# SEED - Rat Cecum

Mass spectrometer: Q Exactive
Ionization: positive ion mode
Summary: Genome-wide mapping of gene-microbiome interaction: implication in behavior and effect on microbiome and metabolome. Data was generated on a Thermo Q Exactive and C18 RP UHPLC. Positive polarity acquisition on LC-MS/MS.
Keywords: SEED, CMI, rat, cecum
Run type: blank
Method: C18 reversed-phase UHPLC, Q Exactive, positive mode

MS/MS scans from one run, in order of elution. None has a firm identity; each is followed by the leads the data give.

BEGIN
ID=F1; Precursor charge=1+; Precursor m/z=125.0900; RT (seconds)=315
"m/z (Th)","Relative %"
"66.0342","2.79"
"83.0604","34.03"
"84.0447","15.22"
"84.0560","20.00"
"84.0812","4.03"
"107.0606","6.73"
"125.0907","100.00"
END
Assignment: C6H10N3+; most likely C6H9N3 as [M+H]+. No structure assigned. The selected precursor is its M+1 isotope peak.

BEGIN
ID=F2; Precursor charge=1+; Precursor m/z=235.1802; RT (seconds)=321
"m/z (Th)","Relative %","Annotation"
"82.9661","6.58",""
"176.1434","15.69","C12H18N+ (C2H5NO lost)"
"177.2284","7.01",""
"235.1811","100.00","C14H23N2O+ precursor"
END
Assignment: C14H23N2O+; most likely C14H22N2O as [M+H]+. No structure assigned.

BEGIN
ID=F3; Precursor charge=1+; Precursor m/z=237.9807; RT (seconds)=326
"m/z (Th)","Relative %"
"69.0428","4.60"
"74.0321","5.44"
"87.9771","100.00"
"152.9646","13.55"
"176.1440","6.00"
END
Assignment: Likely inorganic or metal-containing ion.

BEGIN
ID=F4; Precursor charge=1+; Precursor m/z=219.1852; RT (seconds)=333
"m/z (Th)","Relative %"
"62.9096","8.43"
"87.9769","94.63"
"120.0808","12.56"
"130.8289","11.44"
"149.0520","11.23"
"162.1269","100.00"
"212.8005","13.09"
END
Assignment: C14H23N2+; most likely C14H22N2 as [M+H]+. No structure assigned. Much of the strong signal is not assigned to this ion.

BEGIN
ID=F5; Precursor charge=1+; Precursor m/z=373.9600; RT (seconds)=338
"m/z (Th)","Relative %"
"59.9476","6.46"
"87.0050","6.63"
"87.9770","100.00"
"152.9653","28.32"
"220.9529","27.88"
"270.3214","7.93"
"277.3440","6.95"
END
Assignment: Likely inorganic or metal-containing ion.

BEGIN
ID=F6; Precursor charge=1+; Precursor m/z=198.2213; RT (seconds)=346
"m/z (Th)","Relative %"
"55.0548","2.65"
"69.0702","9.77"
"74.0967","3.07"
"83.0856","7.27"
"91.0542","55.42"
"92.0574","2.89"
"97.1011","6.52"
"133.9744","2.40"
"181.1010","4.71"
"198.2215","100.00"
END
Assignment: Composition C13H28N+; not identified further.

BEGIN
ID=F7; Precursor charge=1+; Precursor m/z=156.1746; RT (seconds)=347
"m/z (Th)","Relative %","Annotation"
"55.0547","1.70","C4H7+ (C6H15N lost)"
"58.0655","3.61","C3H8N+ (C7H14 lost)"
"69.0701","5.39","C5H9+ (C5H13N lost)"
"72.9373","0.91",""
"74.0964","1.86","C4H12N+ (C6H10 lost)"
"74.9377","3.35",""
"83.0855","4.84","C6H11+ (C4H11N lost)"
"97.1010","5.17","C7H13+ (C3H9N lost)"
"112.1109","0.84",""
"115.9638","9.67",""
"116.1068","1.53",""
"130.0629","0.79",""
"133.9748","1.06",""
"135.1041","4.10",""
"136.1127","1.29",""
"136.9984","0.91",""
"148.1123","0.98",""
"156.1746","100.00","C10H22N+ precursor"
END
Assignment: Ion formula probably C10H22N+.

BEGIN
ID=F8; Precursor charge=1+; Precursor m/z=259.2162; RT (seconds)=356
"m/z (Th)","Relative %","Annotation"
"58.0655","16.38","C3H8N+"
"117.0279","2.99",""
"174.1274","4.16","C12H16N+ (C5H11N lost)"
"215.8795","3.15",""
"224.0030","3.20",""
"252.1079","3.29",""
"259.2166","100.00","C17H27N2+ precursor"
END
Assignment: Ion formula probably C17H27N2+.

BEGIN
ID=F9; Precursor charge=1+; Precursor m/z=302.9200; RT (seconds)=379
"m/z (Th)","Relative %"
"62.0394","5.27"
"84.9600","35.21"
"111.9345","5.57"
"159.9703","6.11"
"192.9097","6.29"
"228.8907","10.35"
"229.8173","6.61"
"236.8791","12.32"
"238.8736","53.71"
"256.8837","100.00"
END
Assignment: Likely inorganic or metal-containing ion.

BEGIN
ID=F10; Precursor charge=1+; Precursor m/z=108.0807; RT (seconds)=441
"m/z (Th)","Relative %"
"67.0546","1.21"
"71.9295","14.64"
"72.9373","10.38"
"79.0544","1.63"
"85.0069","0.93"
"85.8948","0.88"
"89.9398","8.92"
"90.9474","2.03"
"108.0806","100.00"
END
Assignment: Ion formula probably C7H10N+.

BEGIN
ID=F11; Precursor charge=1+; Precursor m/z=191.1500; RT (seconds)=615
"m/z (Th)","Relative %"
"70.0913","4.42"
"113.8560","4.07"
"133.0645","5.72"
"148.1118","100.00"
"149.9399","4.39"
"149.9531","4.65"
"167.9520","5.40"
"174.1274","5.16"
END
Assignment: Unassigned.

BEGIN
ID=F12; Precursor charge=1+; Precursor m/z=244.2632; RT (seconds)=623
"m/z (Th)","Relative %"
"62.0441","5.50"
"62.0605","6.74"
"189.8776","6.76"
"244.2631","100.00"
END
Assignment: Ion formula probably C15H34NO+.

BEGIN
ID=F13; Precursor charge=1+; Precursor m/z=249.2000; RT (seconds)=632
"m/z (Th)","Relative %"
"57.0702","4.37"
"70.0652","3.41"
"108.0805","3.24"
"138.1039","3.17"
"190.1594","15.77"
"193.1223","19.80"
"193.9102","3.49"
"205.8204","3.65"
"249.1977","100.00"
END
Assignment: No annotation.

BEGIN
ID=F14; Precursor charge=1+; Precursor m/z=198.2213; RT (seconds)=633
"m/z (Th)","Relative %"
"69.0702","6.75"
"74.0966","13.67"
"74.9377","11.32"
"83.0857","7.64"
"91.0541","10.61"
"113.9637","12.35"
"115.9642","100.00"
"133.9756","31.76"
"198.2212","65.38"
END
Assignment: Ion formula probably C13H28N+. Much of the strong signal is not assigned to this ion.

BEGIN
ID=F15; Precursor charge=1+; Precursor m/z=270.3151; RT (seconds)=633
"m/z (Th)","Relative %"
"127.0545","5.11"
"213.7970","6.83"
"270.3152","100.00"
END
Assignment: Ion formula probably C18H40N+. A better scan would help confirm this.

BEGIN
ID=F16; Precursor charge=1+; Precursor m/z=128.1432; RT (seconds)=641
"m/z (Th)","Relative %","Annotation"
"55.0547","2.15","C4H7+ (C4H11N lost)"
"55.9347","0.83",""
"69.0701","17.15","C5H9+ (C3H9N lost)"
"87.0188","0.86",""
"88.0757","18.07",""
"118.9673","0.89",""
"128.1432","100.00","C8H18N+ precursor"
END
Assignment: Composition C8H18N+; not identified further.

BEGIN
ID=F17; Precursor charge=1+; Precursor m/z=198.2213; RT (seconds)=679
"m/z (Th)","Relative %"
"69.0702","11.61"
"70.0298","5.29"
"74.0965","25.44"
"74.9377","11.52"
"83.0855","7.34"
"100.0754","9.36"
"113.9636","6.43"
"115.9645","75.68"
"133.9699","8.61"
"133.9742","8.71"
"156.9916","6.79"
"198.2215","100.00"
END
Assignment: Ion formula probably C13H28N+.
